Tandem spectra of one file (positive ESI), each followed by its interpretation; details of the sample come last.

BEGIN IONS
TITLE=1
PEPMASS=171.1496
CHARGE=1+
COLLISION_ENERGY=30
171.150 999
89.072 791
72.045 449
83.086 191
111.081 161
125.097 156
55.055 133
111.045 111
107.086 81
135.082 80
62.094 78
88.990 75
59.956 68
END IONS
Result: [M+H]+ of C9H18N2O; best candidate, uncertain: 3-Cyclohexyl-1,1-dimethylurea, CN(C)C(=O)NC1CCCCC1. The spectrum may be mixed. It comes off at 81 s.
Peak assignments: 55.055 = C4H7+ loss of C5H12N2O; 72.045 = C3H6NO+ loss of C6H13N; 83.086 = C6H11+ loss of C3H8N2O; 89.072 = C3H9N2O+ loss of C6H10; 107.086 = C8H11+ loss of CH8N2O; 111.081 = C7H11O+ loss of C2H8N2; 125.097 = C8H13O+ loss of CH6N2; 171.150 = C9H19N2O+ (precursor)
Chance of each structure for C9H18N2O [M+H]+: 3-Cyclohexyl-1,1-dimethylurea, CN(C)C(=O)NC1CCCCC1: 0.63; not listed: 0.37

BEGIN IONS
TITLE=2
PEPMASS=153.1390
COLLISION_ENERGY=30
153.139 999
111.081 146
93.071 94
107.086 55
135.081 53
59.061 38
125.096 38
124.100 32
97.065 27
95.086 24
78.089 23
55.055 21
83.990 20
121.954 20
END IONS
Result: Ion formula probably C9H17N2+. A better scan would help confirm this. It comes off at 81 s.

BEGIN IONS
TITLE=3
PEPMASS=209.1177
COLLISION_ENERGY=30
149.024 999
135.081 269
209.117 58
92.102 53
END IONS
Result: Ion formula C12H17O3+; adduct and structure open. A better scan would help confirm this. Some main peaks are unassigned, so the spectrum may be mixed. The spectrum may be mixed. It comes off at 82 s.

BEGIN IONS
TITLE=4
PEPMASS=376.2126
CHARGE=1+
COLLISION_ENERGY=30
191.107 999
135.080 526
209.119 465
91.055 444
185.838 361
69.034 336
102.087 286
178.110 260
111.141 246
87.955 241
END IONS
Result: [M+NH4]+ of C21H26O5; probably Bisphenol A (2,3-dihydroxypropyl) glycidyl ether, CC(C)(c1ccc(OCC(O)CO)cc1)c1ccc(OCC2CO2)cc1 or a near isomer. Likely class: Benzene and substituted derivatives. A better scan would help confirm this. The spectrum may be mixed. It comes off at 82 s.
Peak assignments: 69.034 = C4H5O+; 91.055 = C7H7+; 191.107 = C12H15O2+ loss of C9H15NO3; 209.119 = C12H17O3+ loss of C9H13NO2
Chance of each structure for C21H26O5 [M+NH4]+: Bisphenol A (2,3-dihydroxypropyl) glycidyl ether, CC(C)(c1ccc(OCC(O)CO)cc1)c1ccc(OCC2CO2)cc1: 0.43; not listed: 0.57

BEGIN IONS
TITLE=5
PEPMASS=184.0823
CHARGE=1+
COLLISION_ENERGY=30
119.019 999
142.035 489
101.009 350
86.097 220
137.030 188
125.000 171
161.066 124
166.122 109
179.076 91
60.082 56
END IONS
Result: Losses from the precursor: C3H6 to 142.035. It comes off at 83 s.

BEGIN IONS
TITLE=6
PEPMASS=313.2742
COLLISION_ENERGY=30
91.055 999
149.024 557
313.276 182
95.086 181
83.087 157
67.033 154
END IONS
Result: Likely formula C19H36O3 ([M+H]+, ion C19H37O3+). The spectrum may be mixed. It comes off at 83 s.
Peak assignments: 83.087 = C6H11+; 91.055 = C7H7+; 95.086 = C7H11+; 313.276 = C19H37O3+ (precursor)

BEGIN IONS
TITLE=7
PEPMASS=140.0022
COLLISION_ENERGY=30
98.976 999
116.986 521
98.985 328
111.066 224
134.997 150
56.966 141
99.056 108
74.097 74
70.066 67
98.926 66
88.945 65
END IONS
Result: No confident match or formula. The spectrum may be mixed. It comes off at 83 s.

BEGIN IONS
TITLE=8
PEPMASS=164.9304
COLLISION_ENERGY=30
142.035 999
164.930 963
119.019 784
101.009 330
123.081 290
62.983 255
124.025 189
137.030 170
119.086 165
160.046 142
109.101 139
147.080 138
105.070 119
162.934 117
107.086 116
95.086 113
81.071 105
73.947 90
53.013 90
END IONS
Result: Not annotated. The spectrum may be mixed. It comes off at 83 s.

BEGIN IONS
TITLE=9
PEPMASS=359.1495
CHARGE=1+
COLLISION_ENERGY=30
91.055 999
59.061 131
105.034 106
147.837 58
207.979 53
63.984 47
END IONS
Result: Likely formula C20H22O6 ([M+H]+, ion C20H23O6+). It comes off at 84 s.
Peak assignments: 91.055 = C7H7+; 105.034 = C7H5O+
Chance of each structure for C20H22O6 [M+H]+: OCC(O)C1OC(c2ccccc2)OC2COC(c3ccccc3)OC21: 0.30; OC1COC(c2ccccc2)OC2COC(c3ccccc3)OC2C1O: 0.04; OCC1OC(c2ccccc2)OC2C(CO)OC(c3ccccc3)OC12: 0.03; OCC1OC(c2ccccc2)OC1C1OC(c2ccccc2)OC1CO: 0.03; OCC1OC(c2ccccc2)OC(C2COC(c3ccccc3)O2)C1O: 0.03; not listed: 0.57

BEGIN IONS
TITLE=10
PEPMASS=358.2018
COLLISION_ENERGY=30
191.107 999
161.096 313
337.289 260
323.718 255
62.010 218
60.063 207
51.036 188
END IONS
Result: [M+NH4]+ of C21H24O4; best candidate, uncertain: Bisphenol A diglycidyl ether, CC(C)(c1ccc(OCC2CO2)cc1)c1ccc(OCC2CO2)cc1. It comes off at 84 s.

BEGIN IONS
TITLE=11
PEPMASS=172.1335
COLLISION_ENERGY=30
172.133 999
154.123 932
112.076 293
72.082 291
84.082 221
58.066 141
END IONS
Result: Likely formula C9H17NO2 ([M+H]+, ion C9H18NO2+). It comes off at 85 s.
Peak assignments: 58.066 = C3H8N+ loss of C6H10O2; 72.082 = C4H10N+ loss of C5H8O2; 84.082 = C5H10N+ loss of C4H8O2; 112.076 = C6H10NO+ loss of C3H8O; 154.123 = C9H16NO+ loss of H2O; 172.133 = C9H18NO2+ (precursor)

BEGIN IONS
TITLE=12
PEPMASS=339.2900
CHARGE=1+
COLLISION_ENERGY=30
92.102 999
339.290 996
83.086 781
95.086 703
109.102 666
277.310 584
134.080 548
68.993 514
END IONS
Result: Ion formula C21H39O3+; adduct and structure open. A better scan would help confirm this. It comes off at 85 s.

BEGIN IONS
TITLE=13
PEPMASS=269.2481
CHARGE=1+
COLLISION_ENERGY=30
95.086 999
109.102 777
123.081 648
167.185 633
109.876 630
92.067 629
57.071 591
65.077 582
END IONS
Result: Ion formula probably C17H33O2+. The spectrum may be mixed. It comes off at 85 s.
Peak assignments: 57.071 = C4H9+; 95.086 = C7H11+ loss of C10H22O2; 109.102 = C8H13+ loss of C9H20O2; 123.081 = C8H11O+ loss of C9H22O
Chance of each structure for C17H32O2 [M+H]+: 2,4-Heptadecanedione, CCCCCCCCCCCCCC(=O)CC(C)=O: 0.18; CCOC(OCC)C1CC2CC(C(C)C)C1CC2C: 0.07; 8Z-Pentadecenyl acetate, CCCCCCC=CCCCCCCCOC(C)=O: 0.06; CC(C)CC(C)C1CCC(C)C1CCC(C)OC=O: 0.06; [(Z)-pentadec-7-enyl] acetate, CCCCCCCC=CCCCCCCOC(C)=O: 0.04; not listed: 0.59

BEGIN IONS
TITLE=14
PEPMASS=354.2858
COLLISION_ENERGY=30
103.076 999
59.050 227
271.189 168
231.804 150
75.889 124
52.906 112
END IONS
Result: Ion formula probably C17H40NO6+. Likely class: Organooxygen compounds. A better scan would help confirm this. It comes off at 86 s.
Peak assignments: 59.050 = C3H7O+; 103.076 = C5H11O2+
Chance of each structure for C17H36O6 [M+NH4]+: CCCCCCOCCOCCOCCOCCOCCOC: 0.14; not listed: 0.86

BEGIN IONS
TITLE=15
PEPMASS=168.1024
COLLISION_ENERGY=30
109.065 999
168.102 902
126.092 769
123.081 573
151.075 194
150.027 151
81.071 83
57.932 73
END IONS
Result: Likely formula C9H13NO2 ([M+H]+, ion C9H14NO2+). It comes off at 86 s.
Peak assignments: 81.071 = C6H9+ loss of C3H5NO2; 109.065 = C7H9O+ loss of C2H5NO; 123.081 = C8H11O+ loss of CH3NO; 126.092 = C7H12NO+ loss of C2H2O; 151.075 = C9H11O2+ loss of NH3; 168.102 = C9H14NO2+ (precursor)
Chance of each structure: Azaspirodecanedione, O=C1CC2(CCCC2)CC(=O)N1 as [M+H]+: 0.48; p-Tolyl acetate, CC(=O)Oc1ccc(C)cc1 as [M+NH4]+: 0.12; o-Tolyl acetate, CC(=O)Oc1ccccc1C as [M+NH4]+: 0.04; not listed: 0.36

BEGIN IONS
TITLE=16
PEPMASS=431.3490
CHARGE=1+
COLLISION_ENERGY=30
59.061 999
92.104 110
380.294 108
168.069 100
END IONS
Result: Ion formula probably C23H47N2O5+. Another ion of the same compound would help confirm this. It comes off at 86 s.
Peak assignments: 59.061 = C2H7N2+; 380.294 = C23H40O4+•

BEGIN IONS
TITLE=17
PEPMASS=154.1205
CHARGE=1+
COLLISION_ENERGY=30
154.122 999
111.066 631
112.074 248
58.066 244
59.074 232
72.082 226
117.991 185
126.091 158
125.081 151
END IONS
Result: Ion formula probably C7H17NNaO+. A better scan would help confirm this. It comes off at 87 s.
Peak assignments: 58.066 = C3H8N+ loss of C4H9NaO; 72.082 = C4H10N+ loss of C3H7NaO; 112.074 = C4H11NNaO+ loss of C3H6; 154.122 = C7H17NNaO+ (precursor)
Chance of each structure for C7H17NO [M+Na]+: N,N-diethylpropan-2-amine oxide, CC[N+]([O-])(CC)C(C)C: 0.18; N,N-diethylpropan-1-amine oxide, CCC[N+]([O-])(CC)CC (in silico): 0.05; not listed: 0.77

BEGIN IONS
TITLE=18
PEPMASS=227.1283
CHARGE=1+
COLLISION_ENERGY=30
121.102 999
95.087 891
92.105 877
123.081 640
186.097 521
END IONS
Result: Ion formula probably C12H19O4+. The spectrum may be mixed. It comes off at 87 s.
Peak assignments: 95.087 = C7H11+ loss of C5H8O4; 121.102 = C9H13+ loss of C3H6O4; 123.081 = C8H11O+ loss of C4H8O3

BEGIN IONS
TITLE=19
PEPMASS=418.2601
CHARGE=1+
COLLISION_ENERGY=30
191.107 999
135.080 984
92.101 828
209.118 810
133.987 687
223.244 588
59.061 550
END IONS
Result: Ion formula probably C24H36NO5+. A better scan would help confirm this. It comes off at 87 s.

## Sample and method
Sample origin: Homo sapiens
Instrument: Thermo Q Exactive Orbitrap
Strain: A375
Material: melanoma cells
Method: positive ion mode, C18 reversed phase
Extract: methanol
Sample: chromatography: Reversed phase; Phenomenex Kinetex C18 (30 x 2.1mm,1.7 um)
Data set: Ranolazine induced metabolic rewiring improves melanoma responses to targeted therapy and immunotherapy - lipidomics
